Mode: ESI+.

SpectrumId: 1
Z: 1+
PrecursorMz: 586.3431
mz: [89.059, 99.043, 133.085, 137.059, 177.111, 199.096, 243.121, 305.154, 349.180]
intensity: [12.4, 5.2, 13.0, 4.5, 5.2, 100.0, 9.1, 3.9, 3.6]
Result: Ion formula probably C26H52NO13+. Retention 5.0 min.
Peaks: m/z 89.059 C4H9O2+ | m/z 99.043 C5H7O2+ | m/z 137.059 C8H9O2+ | m/z 177.111 C8H17O4+ | m/z 199.096 C10H15O4+ | m/z 243.121 C12H19O5+

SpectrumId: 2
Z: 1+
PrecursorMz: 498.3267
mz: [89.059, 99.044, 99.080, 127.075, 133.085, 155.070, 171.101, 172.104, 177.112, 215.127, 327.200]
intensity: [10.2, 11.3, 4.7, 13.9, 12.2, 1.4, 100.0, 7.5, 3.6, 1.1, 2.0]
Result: Ion formula probably C23H48NO10+. This spectrum alone may not be enough to confirm it. Retention 5.2 min.
Peaks: m/z 89.059 C4H9O2+ | m/z 99.044 C5H7O2+ | m/z 99.080 C6H11O+ | m/z 127.075 C7H11O2+ | m/z 171.101 C9H15O3+

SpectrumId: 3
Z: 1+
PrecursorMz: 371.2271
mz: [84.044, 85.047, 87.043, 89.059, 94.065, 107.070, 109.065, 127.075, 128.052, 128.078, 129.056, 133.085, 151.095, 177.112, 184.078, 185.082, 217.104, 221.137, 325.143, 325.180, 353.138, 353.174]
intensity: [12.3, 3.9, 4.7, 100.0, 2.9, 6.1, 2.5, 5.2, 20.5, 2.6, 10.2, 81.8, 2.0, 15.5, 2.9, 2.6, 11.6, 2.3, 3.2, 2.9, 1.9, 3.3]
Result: Likely Octaethylene glycol, OCCOCCOCCOCCOCCOCCOCCOCCO or a close isomer (C16H34O9, [M+H]+). Retention 5.3 min.
Structure candidates for C16H34O9 [M+H]+, most likely first: Octaethylene glycol, OCCOCCOCCOCCOCCOCCOCCOCCO (0.44) | something else (0.56)
Peaks: m/z 87.043 C4H7O2+ | m/z 89.059 C4H9O2+ | m/z 107.070 C4H11O3+ | m/z 127.075 C7H11O2+ | m/z 177.112 C8H17O4+

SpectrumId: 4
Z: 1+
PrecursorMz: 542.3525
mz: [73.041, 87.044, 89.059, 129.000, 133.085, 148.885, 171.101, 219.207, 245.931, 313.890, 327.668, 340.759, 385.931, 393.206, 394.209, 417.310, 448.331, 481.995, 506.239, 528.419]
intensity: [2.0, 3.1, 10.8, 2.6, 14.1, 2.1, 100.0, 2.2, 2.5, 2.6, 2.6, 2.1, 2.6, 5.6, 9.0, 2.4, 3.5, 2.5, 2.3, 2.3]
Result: Fragments with one fitting formula: 171.101 C9H15O3+, 89.059 C4H9O2+. Retention 5.1 min.

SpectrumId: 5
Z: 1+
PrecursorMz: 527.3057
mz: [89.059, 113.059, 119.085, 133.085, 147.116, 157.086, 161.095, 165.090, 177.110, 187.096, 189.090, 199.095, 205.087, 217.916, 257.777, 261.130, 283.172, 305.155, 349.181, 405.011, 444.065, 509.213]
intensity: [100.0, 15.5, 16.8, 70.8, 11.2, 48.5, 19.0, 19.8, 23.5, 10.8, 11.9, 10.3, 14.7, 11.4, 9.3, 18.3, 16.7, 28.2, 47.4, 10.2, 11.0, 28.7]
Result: Ion formula probably C24H47O12+. Retention 5.1 min.
Structure candidates for C24H46O12 [M+H]+, most likely first: C=C(C)C(=O)OCCOCCOCCOCCOCCOCCOCCOCCOCCOCCO (0.20) | C#COCCOCCOCCOCCOCCOCCOCCOCCOCCOCCOCCO (0.13) | something else (0.67)
Peaks: m/z 89.059 C4H9O2+ | m/z 113.059 C6H9O2+ | m/z 119.085 C9H11+ | m/z 147.116 C11H15+ | m/z 157.086 C8H13O3+ | m/z 161.095 C11H13O+ | m/z 165.090 C10H13O2+ | m/z 187.096 C9H15O4+ | m/z 189.090 C12H13O2+

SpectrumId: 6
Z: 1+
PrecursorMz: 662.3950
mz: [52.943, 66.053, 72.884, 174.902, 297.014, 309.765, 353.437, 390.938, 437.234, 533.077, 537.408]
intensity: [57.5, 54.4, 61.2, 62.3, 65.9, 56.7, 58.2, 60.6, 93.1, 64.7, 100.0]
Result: The ion is C29H60NO15+. A better scan would help confirm this. Retention 5.3 min.

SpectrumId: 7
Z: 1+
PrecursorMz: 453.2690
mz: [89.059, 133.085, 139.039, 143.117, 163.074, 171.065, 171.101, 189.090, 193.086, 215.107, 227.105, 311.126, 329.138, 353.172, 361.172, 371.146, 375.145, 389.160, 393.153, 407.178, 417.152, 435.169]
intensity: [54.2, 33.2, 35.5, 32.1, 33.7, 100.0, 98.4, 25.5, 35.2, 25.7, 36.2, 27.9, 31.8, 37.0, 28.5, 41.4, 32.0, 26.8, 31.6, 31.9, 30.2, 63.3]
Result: Ion formula probably C21H41O10+. Retention 5.0 min.
Peaks: m/z 89.059 C4H9O2+ | m/z 139.039 C7H7O3+ | m/z 163.074 C10H11O2+ | m/z 171.065 C8H11O4+ | m/z 171.101 C9H15O3+ | m/z 189.090 C12H13O2+ | m/z 193.086 C11H13O3+ | m/z 215.107 C14H15O2+

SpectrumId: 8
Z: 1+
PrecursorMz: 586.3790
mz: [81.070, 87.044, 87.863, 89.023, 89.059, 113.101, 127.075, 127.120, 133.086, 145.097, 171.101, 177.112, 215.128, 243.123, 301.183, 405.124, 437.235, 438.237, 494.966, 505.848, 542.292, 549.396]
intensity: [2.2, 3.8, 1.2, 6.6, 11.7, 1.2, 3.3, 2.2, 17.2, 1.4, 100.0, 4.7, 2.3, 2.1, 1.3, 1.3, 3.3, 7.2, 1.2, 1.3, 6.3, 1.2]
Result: Ion formula probably C27H56NO12+. This spectrum alone may not be enough to confirm it. Retention 5.2 min.
Peaks: m/z 89.023 C3H5O3+ | m/z 89.059 C4H9O2+ | m/z 171.101 C9H15O3+ | m/z 177.112 C8H17O4+

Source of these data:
Source given for the study: environmental samples
Mass spectrometer: LTQ Orbitrap Elite
Preparation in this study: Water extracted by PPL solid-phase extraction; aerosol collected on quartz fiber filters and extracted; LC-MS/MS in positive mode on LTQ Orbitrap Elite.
Latitude and longitude as deposited: 32.58 N, 117.13 W
Extract: PPL solid-phase extraction
Method: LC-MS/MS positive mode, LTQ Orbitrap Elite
Site: Imperial Beach
Setting: surf zone
Material: seawater or river water
Dataset: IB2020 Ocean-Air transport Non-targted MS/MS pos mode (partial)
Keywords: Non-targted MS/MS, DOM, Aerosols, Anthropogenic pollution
